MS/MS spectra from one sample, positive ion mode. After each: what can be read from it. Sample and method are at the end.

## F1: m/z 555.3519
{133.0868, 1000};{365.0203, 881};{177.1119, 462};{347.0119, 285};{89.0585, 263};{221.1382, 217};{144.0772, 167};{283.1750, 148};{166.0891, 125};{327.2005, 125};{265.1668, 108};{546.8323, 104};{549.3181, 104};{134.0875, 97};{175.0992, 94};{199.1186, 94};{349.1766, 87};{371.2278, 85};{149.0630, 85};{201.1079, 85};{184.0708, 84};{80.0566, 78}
Tentative composition C30H51O9+. A better scan would help confirm this. Elutes at 4.1 min.

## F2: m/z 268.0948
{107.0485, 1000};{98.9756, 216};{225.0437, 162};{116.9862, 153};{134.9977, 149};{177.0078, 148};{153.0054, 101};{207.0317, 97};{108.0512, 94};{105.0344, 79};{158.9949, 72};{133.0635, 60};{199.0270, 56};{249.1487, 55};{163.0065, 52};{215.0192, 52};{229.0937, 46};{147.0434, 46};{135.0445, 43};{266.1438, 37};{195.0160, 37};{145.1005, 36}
Tentative composition C16H14NO3+. A better scan would help confirm this. Elutes at 4.0 min.
Assigned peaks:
  107.0485 = C7H7O+ (loss of C9H7NO2)
  133.0635 = C9H9O+ (loss of C7H5NO2)
  135.0445 = C8H7O2+ (loss of C8H7NO)
  147.0434 = C9H7O2+ (loss of C7H7NO)

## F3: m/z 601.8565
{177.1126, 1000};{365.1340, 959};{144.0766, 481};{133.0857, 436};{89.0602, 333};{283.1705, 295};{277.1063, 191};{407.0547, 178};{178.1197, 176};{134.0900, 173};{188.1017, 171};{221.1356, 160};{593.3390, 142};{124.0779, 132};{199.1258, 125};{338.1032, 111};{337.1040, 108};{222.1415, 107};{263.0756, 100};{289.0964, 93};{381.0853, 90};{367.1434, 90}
Low-mass fragments fit 133.0857 C6H13O3+, 89.0602 C4H9O2+. Often a marker: 133.0857 (polyethylene glycol unit), 89.0602 (polyethylene glycol unit); isomers are possible. No formula scored well. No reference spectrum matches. Elutes at 4.2 min.

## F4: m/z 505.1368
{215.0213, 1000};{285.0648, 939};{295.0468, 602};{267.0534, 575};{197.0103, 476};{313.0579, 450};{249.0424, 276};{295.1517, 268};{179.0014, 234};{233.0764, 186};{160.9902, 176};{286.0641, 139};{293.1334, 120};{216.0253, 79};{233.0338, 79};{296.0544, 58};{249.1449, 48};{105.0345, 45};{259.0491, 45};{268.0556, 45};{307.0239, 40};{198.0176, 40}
Ranked ion formulas (unconfirmed): C22H25N4O8S+ (100% of fragment height). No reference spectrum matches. Elutes at 4.1 min.

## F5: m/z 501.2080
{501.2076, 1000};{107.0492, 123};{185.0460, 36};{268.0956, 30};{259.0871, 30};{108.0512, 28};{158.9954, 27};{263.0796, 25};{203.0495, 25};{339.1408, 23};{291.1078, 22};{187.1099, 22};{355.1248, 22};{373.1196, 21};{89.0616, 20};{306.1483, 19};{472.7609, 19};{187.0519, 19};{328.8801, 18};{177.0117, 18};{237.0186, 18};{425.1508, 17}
Tentative composition C25H34NaO9+. A better scan would help confirm this. Elutes at 4.0 min.

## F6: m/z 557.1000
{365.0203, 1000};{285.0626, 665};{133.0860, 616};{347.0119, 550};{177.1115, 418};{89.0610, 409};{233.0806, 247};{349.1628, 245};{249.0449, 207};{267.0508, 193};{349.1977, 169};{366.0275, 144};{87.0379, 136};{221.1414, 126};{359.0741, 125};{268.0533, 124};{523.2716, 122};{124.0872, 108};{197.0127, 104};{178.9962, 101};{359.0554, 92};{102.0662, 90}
Low-mass fragments fit 133.0860 C6H13O3+. Often a marker: 133.0860 (polyethylene glycol unit); isomers are possible. No formula scored well. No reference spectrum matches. Elutes at 4.1 min.

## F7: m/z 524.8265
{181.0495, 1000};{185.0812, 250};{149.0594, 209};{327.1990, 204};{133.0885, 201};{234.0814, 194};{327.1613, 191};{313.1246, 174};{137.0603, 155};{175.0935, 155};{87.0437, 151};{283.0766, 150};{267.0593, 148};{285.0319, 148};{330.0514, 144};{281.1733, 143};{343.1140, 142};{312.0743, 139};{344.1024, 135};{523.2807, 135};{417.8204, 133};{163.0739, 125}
Low-mass fragments fit 87.0437 C4H7O2+. No formula scored well. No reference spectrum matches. Elutes at 4.1 min.

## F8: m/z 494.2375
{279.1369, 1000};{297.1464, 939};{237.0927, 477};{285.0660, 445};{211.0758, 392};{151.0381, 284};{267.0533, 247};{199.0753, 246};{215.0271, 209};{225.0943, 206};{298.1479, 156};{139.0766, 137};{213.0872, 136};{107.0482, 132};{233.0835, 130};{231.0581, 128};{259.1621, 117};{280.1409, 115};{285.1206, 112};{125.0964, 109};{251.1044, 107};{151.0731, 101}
The ion is C25H36NO9+. Elutes at 4.1 min.

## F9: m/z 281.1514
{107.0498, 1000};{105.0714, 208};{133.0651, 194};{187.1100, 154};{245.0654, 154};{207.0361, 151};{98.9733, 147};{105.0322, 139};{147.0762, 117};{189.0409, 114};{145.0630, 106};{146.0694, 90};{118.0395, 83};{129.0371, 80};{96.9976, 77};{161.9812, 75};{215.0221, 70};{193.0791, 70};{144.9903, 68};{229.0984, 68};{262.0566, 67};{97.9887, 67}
The ion is C19H21O2+. A better scan would help confirm this. Elutes at 3.9 min.
Assigned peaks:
  105.0322 = C7H5O+ (loss of C12H16O)
  107.0498 = C7H7O+ (loss of C12H14O)
  133.0651 = C9H9O+ (loss of C10H12O)

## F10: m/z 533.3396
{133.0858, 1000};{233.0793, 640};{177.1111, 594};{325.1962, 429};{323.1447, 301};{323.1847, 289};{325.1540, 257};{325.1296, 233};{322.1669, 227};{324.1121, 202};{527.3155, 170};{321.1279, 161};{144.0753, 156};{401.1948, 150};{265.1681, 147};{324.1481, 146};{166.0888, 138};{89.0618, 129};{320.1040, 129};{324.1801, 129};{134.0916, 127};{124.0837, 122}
Low-mass fragments fit 133.0858 C6H13O3+. Often a marker: 133.0858 (polyethylene glycol unit); isomers are possible. No formula scored well. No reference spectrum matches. Elutes at 4.1 min.

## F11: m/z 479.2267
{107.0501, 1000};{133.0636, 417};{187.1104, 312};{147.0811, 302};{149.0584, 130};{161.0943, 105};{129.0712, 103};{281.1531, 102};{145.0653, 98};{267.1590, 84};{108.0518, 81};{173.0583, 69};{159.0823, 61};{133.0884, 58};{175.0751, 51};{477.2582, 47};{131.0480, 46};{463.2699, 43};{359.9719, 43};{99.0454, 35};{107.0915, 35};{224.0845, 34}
The ion is C25H35O9+. A better scan would help confirm this. Elutes at 4.0 min.

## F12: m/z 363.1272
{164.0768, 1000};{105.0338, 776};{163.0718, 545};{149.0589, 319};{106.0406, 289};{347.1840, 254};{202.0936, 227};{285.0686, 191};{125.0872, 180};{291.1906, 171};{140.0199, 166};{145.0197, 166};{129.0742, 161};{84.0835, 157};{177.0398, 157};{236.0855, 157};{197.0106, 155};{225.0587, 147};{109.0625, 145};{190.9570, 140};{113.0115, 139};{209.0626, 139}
Tentative composition C17H20FN4O2S+. Elutes at 4.1 min.
Assigned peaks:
  109.0625 = C5H7N3+•
  149.0589 = C9H9O2+
  177.0398 = C7H5N4O2+ (loss of C10H15FS)
  209.0626 = C11H13O2S+ (loss of C6H7FN4)
  225.0587 = C9H10FN4S+ (loss of C8H10O2)
  285.0686 = C15H13N2O2S+ (loss of C2H7FN2)

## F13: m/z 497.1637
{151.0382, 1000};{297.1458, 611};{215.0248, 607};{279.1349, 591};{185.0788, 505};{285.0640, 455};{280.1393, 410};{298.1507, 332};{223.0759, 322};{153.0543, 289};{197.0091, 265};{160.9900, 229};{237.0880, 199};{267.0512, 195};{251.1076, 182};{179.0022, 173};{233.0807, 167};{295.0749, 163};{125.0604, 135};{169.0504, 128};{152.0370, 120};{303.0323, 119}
The ion is C23H29O12+. A better scan would help confirm this. Elutes at 4.1 min.

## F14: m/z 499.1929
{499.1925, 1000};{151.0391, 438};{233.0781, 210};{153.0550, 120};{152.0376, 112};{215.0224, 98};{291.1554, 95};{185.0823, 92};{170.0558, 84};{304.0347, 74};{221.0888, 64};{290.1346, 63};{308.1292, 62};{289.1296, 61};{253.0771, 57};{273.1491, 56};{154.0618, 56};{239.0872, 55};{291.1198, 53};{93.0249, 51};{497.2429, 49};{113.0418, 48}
Ion C25H32NaO9+, likely [M+Na]+ of C25H32O9; structure open. This ion alone may not settle the call. Elutes at 4.1 min.
Assigned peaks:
  151.0391 = C8H7O3+
  153.0550 = C8H9O3+
  154.0618 = C8H10O3+•
  233.0781 = C11H14NaO4+
  239.0872 = C10H16NaO5+
  273.1491 = C17H21O3+
  291.1198 = C14H20NaO5+
  291.1554 = C15H24NaO4+
  499.1925 = C25H32NaO9+ (precursor)

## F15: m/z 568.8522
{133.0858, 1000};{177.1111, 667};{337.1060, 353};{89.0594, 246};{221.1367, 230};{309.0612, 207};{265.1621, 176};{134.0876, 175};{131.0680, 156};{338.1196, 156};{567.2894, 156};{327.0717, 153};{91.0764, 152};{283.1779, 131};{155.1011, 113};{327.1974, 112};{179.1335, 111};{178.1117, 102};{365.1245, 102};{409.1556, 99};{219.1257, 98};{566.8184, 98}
Low-mass fragments fit 133.0858 C6H13O3+, 89.0594 C4H9O2+. Often a marker: 133.0858 (polyethylene glycol unit), 89.0594 (polyethylene glycol unit); isomers are possible. No formula scored well. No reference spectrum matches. Elutes at 4.1 min.

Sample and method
Organism: Homo sapiens
Instrument: maXis
Study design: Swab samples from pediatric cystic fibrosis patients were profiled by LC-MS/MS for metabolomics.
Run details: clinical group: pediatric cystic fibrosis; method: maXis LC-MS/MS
Data set: Pediatric CF samples
MassIVE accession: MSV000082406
